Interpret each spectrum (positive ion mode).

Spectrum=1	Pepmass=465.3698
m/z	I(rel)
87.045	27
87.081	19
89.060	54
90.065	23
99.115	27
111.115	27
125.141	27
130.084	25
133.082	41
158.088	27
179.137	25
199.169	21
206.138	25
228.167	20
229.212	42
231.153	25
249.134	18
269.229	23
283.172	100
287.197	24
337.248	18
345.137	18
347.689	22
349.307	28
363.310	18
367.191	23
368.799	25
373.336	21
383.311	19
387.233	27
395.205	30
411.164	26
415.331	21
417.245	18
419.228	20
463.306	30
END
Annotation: Fragments with one fitting formula: 111.115 C8H15+, 99.115 C7H15+, 89.060 C4H9O2+, 87.045 C4H7O2+. No confident formula. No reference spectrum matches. Retention time: 7.0 min.

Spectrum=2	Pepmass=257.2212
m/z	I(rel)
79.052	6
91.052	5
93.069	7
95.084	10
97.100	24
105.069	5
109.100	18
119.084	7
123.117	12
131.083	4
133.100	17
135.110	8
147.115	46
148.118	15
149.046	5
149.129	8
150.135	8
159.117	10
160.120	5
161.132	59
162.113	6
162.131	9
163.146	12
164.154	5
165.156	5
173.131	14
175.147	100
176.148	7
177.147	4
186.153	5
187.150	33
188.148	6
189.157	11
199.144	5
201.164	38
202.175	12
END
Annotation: Mass differences fit C5H8 to 189.157. Fragments with one fitting formula: 97.100 C7H13+. Candidate ion formulas, none certain: C14H29N2O2+ (57% of fragment height). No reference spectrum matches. Retention time: 7.0 min.

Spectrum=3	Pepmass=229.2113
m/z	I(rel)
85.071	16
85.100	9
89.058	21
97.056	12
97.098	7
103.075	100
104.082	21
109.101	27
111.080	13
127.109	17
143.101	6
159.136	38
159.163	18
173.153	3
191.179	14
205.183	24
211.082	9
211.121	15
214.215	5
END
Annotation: No confident formula. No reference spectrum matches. Retention time: 7.0 min.

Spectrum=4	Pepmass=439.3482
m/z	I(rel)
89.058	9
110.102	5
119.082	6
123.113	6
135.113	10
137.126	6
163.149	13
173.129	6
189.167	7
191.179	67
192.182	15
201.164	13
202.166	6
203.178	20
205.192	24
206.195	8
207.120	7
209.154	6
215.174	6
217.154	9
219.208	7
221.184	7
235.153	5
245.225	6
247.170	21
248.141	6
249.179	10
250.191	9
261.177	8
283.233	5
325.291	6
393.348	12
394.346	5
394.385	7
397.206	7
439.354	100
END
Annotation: Fragments with one fitting formula: 163.149 C12H19+, 89.058 C4H9O2+. No confident formula. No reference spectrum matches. Retention time: 7.1 min.

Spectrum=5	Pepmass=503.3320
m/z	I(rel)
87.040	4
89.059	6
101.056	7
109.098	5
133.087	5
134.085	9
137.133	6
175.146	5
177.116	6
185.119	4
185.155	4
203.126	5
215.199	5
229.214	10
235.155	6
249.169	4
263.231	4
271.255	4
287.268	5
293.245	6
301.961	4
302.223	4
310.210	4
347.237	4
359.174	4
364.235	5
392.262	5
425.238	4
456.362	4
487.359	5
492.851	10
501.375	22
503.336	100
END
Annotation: Tentative composition C30H47O6+. This spectrum alone may not be enough to confirm it. Retention time: 7.2 min.

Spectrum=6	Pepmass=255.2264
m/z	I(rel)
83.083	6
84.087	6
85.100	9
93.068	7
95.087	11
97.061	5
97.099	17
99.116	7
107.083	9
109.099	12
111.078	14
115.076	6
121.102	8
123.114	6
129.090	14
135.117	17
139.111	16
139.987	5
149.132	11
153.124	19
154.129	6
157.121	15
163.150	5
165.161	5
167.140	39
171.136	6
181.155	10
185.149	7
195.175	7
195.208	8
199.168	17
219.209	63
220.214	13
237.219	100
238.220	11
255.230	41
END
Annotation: No confident formula. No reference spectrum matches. Retention time: 7.2 min.

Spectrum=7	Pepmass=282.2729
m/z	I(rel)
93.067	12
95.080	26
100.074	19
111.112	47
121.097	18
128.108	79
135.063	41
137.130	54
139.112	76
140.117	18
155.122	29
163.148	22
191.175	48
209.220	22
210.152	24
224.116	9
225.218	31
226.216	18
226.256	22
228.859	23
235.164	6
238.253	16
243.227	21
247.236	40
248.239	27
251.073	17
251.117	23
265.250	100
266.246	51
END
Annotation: Mass differences fit H2O + NH3 to 247.236. No confident formula. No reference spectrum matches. Retention time: 7.2 min.

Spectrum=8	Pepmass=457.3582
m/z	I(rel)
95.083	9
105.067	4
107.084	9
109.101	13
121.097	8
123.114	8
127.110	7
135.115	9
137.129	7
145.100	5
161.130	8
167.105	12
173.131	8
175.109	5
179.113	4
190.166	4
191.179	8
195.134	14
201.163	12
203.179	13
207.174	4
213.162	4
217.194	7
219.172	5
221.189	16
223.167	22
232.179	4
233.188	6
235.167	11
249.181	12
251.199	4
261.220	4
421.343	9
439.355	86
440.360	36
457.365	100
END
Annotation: Candidate ion formulas, none certain: C25H49N2O5+ (88% of fragment height). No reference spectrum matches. Retention time: 7.2 min.

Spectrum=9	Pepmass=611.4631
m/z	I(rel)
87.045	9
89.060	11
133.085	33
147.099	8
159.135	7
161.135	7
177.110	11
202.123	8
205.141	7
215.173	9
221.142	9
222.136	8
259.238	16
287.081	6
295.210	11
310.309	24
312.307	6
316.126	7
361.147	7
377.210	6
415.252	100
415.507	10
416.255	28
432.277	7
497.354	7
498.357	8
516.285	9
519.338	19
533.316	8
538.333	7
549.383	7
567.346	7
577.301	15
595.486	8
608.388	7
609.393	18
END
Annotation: Fragments with one fitting formula: 89.060 C4H9O2+, 87.045 C4H7O2+. No confident formula. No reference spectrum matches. Retention time: 7.2 min.

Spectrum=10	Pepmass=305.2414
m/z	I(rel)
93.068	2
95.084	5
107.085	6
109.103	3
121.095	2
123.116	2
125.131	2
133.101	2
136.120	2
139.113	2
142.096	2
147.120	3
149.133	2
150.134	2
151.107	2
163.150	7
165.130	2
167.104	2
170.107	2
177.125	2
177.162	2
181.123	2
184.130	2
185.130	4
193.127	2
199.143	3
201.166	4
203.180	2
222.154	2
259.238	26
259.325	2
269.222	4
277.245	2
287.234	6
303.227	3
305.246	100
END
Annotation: Mass differences fit 2 H2O to 269.222, CH2O2 to 259.238. Fragments with one fitting formula: 125.131 C9H17+. Candidate ion formulas, none certain: C15H33N2O4+ (58% of fragment height). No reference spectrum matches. Retention time: 7.2 min.

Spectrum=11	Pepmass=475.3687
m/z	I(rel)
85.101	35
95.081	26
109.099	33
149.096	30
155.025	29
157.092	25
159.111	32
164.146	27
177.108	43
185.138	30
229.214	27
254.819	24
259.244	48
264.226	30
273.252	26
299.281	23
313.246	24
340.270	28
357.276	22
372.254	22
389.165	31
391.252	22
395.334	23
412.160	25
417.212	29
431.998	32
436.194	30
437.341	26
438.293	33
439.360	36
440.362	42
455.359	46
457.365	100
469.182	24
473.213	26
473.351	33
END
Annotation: Mass differences fit HF to 455.359. Fragments with one fitting formula: 85.101 C6H13+. No confident formula. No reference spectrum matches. Retention time: 7.3 min.

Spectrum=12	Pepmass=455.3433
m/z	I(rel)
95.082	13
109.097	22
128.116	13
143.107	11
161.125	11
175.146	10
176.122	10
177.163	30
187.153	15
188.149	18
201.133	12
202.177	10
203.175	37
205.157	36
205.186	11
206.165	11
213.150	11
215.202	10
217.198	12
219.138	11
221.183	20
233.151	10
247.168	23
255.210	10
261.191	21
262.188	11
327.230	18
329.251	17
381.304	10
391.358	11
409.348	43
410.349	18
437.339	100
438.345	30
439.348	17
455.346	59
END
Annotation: Fragments with one fitting formula: 128.116 C6H14N3+. No confident formula. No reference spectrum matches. Retention time: 7.5 min.

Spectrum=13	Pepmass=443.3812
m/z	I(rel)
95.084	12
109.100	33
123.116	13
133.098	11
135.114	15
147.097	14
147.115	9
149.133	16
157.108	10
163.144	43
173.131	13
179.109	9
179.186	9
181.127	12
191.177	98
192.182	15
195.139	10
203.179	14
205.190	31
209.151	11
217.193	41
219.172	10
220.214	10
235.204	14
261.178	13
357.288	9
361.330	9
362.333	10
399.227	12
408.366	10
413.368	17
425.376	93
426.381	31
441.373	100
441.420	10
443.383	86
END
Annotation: Mass differences fit CH2O to 413.368. Fragments with one fitting formula: 149.133 C11H17+. Candidate ion formulas, none certain: C25H51N2O4+ (85% of fragment height). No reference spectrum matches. Retention time: 7.5 min.

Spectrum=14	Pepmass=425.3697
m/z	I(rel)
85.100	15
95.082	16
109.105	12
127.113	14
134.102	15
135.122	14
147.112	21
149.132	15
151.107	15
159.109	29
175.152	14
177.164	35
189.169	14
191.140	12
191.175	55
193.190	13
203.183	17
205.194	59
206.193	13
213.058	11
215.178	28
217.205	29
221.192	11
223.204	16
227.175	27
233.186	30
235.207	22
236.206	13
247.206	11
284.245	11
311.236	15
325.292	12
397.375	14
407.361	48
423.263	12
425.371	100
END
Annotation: Mass differences fit H2O to 407.361, CO to 397.375. Candidate ion formulas, none certain: C25H49N2O3+ (75% of fragment height). The first would be C25H48N2O3 as [M+H]+. Under C25H49N2O3+: peaks explained: 407.361 C25H47N2O2+, 397.375 C24H49N2O2+, 325.292 C24H37+, 235.207 C16H27O+, 233.186 C11H25N2O3+, 227.175 C12H23N2O2+, 223.204 C15H27O+, 221.192 C15H25O+, 215.178 C16H23+, 205.194 C15H25+, 191.175 C9H23N2O2+, 191.140 C8H19N2O3+, 177.164 C13H21+, 151.107 C5H15N2O3+, 149.132 C11H17+, 147.112 C6H15N2O2+, 127.113 C8H15O+, 85.100 C6H13+. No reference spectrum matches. Retention time: 7.5 min.

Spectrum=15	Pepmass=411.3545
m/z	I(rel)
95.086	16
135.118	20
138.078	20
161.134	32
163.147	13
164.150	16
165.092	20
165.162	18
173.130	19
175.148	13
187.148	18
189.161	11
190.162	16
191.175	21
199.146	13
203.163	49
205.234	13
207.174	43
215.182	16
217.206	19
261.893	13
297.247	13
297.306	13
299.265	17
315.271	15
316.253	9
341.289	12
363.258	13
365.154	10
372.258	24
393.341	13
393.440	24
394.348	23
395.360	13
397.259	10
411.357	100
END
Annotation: Mass differences fit H2O to 393.341. Candidate ion formulas, none certain: C24H47N2O3+ (71% of fragment height). The first would be C24H46N2O3 as [M+H]+. Under C24H47N2O3+: fragments: 315.271 C22H35O+, 215.182 C16H23+, 207.174 C14H23O+, 203.163 C11H23O3+, 191.175 C9H23N2O2+, 189.161 C9H21N2O2+, 187.148 C14H19+, 175.148 C13H19+, 173.130 C8H17N2O2+, 165.162 C12H21+, 165.092 C10H13O2+, 163.147 C12H19+, 161.134 C12H17+, 135.118 C10H15+, 95.086 C7H11+. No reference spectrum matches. Retention time: 7.6 min.

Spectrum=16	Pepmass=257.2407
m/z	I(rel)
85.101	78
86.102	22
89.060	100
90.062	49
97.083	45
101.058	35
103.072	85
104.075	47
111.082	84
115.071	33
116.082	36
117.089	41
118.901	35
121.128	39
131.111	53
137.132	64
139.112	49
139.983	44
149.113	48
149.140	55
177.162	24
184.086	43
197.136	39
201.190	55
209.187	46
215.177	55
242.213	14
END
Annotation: No confident formula. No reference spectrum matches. Retention time: 7.6 min.

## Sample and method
Sample origin: Homo sapiens
MS platform: maXis
Preparation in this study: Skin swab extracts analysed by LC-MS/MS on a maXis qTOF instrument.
This injection: material: skin swab extract
Data set: skin swabs
